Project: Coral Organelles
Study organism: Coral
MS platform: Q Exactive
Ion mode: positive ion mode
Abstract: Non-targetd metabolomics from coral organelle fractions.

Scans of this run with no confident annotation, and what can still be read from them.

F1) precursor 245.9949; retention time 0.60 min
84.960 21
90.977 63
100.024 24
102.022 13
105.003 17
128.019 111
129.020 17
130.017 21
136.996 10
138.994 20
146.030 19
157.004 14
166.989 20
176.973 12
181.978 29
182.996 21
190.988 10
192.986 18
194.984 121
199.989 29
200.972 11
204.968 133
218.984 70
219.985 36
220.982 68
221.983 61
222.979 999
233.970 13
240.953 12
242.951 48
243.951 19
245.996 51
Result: Likely inorganic or metal-containing ion.

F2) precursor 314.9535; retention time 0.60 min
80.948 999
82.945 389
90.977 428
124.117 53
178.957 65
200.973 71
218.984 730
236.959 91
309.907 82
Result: Likely inorganic or metal-containing ion.

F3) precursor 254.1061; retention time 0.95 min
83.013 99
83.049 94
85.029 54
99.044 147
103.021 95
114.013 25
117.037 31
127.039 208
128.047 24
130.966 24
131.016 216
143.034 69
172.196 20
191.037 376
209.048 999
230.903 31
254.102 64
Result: Mass differences fit C2H7N to 209.048. Candidate ion formulas, none certain: C9H20NO5S+ (score 0.66, explains 88%). Top candidate: [M+H]+ of C9H19NO5S. If C9H20NO5S+: fragment formulas: 209.048 C7H13O5S+, 191.037 C7H11O4S+, 143.034 C6H7O4+, 131.016 C5H7O2S+, 127.039 C6H7O3+, 103.021 C4H7OS+, 99.044 C5H7O2+, 85.029 C4H5O2+, 83.049 C5H7O+, 83.013 C4H3O2+.

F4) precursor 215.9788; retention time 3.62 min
92.050 36 C6H6N+
97.065 9
106.029 59 C6H4NO+
109.011 10 C6H5S+
116.003 10
124.022 49 C6H6NS+
133.928 16
134.006 118 C7H4NS+
137.999 10
141.979 18 C5H4NS2+
151.938 37
152.017 171 C7H6NOS+
153.978 77 C6H4NS2+
157.027 133
162.012 21
169.973 229 C6H4NOS2+
180.930 10
192.970 9
212.819 8
215.979 999 precursor
Result: Tentatively 2-Benzothiazolesulfonic acid, O=S(=O)(O)c1nc2ccccc2s1 (C7H5NO3S2, [M+H]+).
Chance of each structure for C7H5NO3S2 [M+H]+: 0.60 2-Benzothiazolesulfonic acid, O=S(=O)(O)c1nc2ccccc2s1; 0.40 other

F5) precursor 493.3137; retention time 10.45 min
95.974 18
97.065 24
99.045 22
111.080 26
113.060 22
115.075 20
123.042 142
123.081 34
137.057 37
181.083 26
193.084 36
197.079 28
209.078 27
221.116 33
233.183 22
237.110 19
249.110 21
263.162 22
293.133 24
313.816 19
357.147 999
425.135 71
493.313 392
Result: The ion is C26H46NaO7+. This ion alone may not settle the call. Much of the strong signal is not assigned to this ion.

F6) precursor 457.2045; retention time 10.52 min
97.065 42 C6H9O+
109.101 58 C8H13+
121.062 234 C6H10NaO+
123.042 999
123.080 42
137.057 906
155.067 43 C6H12NaO3+
163.073 61 C8H12NaO2+
164.081 57
165.052 104 C7H10NaO3+
177.089 47 C9H14NaO2+
179.068 166
179.105 78 C9H16NaO2+
181.084 147 C8H14NaO3+
184.889 111
193.083 188
195.100 102 C9H16NaO3+
197.078 363 C8H14NaO4+
209.078 100 C9H14NaO4+
211.094 106 C9H16NaO4+
221.115 43 C11H18NaO3+
223.094 43 C10H16NaO4+
235.131 49 C12H20NaO3+
237.110 104 C11H18NaO4+
251.127 68
252.877 60
253.105 114 C11H18NaO5+
267.121 112 C12H20NaO5+
267.157 45 C13H24NaO4+
269.136 78 C12H22NaO5+
291.777 43
295.153 46 C14H24NaO5+
309.131 47 C14H22NaO6+
309.165 52
327.142 128 C14H24NaO7+
369.189 47 C17H30NaO7+
Result: Likely formula C20H34O10 ([M+Na]+, ion C20H34NaO10+).

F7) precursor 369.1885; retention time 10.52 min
80.023 48
95.085 66 C7H11+
97.065 125 C6H9O+
99.044 90 C5H7O2+
109.101 75 C8H13+
113.060 51 C6H9O2+
121.063 103 C6H10NaO+
121.101 95 C9H13+
123.042 709
123.080 197
123.117 46 C9H15+
137.057 342
137.096 42 C9H13O+
138.065 47
165.052 98 C7H10NaO3+
177.089 96 C9H14NaO2+
179.068 196
179.105 107 C9H16NaO2+
181.084 254 C8H14NaO3+
183.063 161 C7H12NaO4+
193.083 75
195.099 185 C9H16NaO3+
197.078 158 C8H14NaO4+
209.079 378 C9H14NaO4+
221.115 96 C11H18NaO3+
223.094 106 C10H16NaO4+
235.130 43 C12H20NaO3+
237.110 426 C11H18NaO4+
239.089 72 C10H16NaO5+
251.125 114 C12H20NaO4+
253.104 79 C11H18NaO5+
295.151 252 C14H24NaO5+
301.174 44
311.145 72
324.325 132
369.189 999 precursor
Result: Likely formula C17H30O7 ([M+Na]+, ion C17H30NaO7+).

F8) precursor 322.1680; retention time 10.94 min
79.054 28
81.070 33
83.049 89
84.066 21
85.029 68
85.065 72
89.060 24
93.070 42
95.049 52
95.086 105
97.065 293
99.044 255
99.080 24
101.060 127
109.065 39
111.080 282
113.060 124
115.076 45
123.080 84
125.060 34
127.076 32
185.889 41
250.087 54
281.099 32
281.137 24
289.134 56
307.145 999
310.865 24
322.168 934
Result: Candidate ion formulas, none certain: C14H28NO5S+ (score 0.59, explains 97%). Top candidate: [M+H]+ of C14H27NO5S. If C14H28NO5S+: assigned ions: 115.076 C6H11O2+, 113.060 C6H9O2+, 111.080 C7H11O+, 101.060 C5H9O2+, 99.044 C5H7O2+, 97.065 C6H9O+, 95.086 C7H11+, 95.049 C6H7O+, 93.070 C7H9+, 85.065 C5H9O+, 85.029 C4H5O2+, 83.049 C5H7O+.

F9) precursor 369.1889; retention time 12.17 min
95.085 39 C7H11+
97.065 64 C6H9O+
99.044 42 C5H7O2+
121.063 112 C6H10NaO+
123.042 703
123.081 114
125.021 65 C4H6NaO3+
135.078 51 C7H12NaO+
137.057 335
138.065 50
151.073 35 C7H12NaO2+
163.073 43 C8H12NaO2+
165.052 58 C7H10NaO3+
177.089 60 C9H14NaO2+
179.068 277
179.105 124 C9H16NaO2+
181.084 309 C8H14NaO3+
183.063 209 C7H12NaO4+
193.083 80
195.099 234 C9H16NaO3+
197.079 116 C8H14NaO4+
209.079 502 C9H14NaO4+
221.114 74 C11H18NaO3+
223.095 107 C10H16NaO4+
235.131 63 C12H20NaO3+
237.110 461 C11H18NaO4+
239.089 61 C10H16NaO5+
251.126 127 C12H20NaO4+
253.105 66 C11H18NaO5+
281.135 58
295.118 35
295.152 313 C14H24NaO5+
311.147 66 C14H24NaO6+
311.181 38
324.326 223
369.188 999 precursor
Result: Likely formula C17H30O7 ([M+Na]+, ion C17H30NaO7+).

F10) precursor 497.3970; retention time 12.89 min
121.063 37 C6H10NaO+
123.042 254
125.021 19 C4H6NaO3+
137.057 83
139.073 15 C6H12NaO2+
153.052 17 C6H10NaO3+
163.073 21 C8H12NaO2+
165.052 22 C7H10NaO3+
177.089 28 C9H14NaO2+
179.068 65
181.084 56 C8H14NaO3+
193.084 57
195.099 40 C9H16NaO3+
197.078 27
207.100 15
209.079 41
221.116 26 C11H18NaO3+
223.094 25
235.131 24 C12H20NaO3+
237.109 78
251.089 24
251.126 54
253.105 44
267.121 25
283.116 15
291.158 16
293.135 34
295.151 37
307.150 21
309.131 30
309.166 26
325.163 21
367.174 27
367.213 16
423.198 19
497.397 999 precursor
Result: Likely formula C31H54O3 ([M+Na]+, ion C31H54NaO3+). This ion alone may not settle the call.
